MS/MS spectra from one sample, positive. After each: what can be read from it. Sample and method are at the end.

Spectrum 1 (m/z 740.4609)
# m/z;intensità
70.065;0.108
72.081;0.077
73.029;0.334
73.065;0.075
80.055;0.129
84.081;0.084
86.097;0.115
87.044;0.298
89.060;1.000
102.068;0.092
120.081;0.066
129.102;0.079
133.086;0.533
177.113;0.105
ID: No formula scored well. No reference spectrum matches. RT = 98 s

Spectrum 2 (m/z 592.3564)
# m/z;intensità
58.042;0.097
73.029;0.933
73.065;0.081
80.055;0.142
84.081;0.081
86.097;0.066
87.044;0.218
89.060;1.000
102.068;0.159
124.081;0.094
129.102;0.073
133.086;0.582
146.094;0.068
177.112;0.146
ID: No formula scored well. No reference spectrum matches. RT = 99 s

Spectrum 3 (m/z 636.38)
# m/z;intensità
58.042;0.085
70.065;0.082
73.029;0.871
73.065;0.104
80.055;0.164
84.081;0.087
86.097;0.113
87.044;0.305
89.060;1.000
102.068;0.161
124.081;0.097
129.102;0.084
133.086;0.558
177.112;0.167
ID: No formula scored well. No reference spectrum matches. RT = 100 s

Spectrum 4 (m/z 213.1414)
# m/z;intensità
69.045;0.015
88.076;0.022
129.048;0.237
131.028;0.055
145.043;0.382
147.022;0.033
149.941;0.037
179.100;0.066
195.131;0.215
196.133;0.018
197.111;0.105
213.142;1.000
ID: No formula scored well. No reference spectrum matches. RT = 103 s

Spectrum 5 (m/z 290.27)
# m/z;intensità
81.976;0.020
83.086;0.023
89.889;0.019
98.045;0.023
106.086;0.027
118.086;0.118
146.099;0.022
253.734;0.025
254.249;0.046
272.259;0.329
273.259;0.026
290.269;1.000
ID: No formula scored well. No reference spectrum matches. RT = 103 s

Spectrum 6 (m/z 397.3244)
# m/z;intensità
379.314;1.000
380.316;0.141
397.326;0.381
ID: No formula scored well. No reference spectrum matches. RT = 116 s

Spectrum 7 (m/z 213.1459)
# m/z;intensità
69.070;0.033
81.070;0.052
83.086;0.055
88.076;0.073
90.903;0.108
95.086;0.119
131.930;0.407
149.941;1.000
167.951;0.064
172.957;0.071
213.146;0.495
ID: Likely inorganic or metal-containing ion. (p = 0.80). RT = 116 s

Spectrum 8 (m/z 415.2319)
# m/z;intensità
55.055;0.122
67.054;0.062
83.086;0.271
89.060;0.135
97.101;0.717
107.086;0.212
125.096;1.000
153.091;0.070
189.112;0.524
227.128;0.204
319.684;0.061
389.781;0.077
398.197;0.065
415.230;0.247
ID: No formula scored well. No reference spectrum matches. RT = 116 s

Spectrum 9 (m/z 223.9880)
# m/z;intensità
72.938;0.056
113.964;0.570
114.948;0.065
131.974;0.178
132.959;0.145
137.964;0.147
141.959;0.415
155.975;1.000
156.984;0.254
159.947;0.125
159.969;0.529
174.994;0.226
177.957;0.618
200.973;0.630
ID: Likely inorganic or metal-containing ion. (p = 0.80). RT = 117 s

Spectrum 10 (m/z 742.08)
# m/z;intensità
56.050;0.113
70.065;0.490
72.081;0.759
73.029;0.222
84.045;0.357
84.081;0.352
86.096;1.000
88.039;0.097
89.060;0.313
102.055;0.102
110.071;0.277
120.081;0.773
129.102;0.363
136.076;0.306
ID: No formula scored well. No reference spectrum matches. RT = 117 s

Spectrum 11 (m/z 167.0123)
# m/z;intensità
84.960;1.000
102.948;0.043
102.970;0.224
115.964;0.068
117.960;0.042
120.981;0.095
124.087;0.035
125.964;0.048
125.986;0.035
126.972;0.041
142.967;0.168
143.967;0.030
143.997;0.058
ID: Likely inorganic or metal-containing ion. (p = 0.80). RT = 118 s

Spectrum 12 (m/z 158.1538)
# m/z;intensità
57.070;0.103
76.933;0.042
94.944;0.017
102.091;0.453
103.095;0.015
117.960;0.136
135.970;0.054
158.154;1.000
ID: No formula scored well. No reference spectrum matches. RT = 122 s

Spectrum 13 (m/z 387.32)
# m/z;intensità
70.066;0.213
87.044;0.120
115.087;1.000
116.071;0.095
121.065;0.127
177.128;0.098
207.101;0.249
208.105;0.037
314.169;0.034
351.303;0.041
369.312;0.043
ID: No formula scored well. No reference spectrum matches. RT = 125 s

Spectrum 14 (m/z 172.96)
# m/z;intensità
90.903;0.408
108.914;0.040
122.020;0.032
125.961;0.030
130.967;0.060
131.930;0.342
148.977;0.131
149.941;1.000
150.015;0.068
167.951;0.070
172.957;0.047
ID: Likely inorganic or metal-containing ion. (p = 0.80). RT = 126 s

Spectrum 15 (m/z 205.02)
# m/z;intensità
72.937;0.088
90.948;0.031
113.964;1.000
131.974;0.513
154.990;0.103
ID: Likely inorganic or metal-containing ion. (p = 0.80). RT = 127 s

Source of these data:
MS platform: Q Exactive
This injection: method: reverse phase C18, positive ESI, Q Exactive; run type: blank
Study: ABX 3D Mouse Plates 1-16
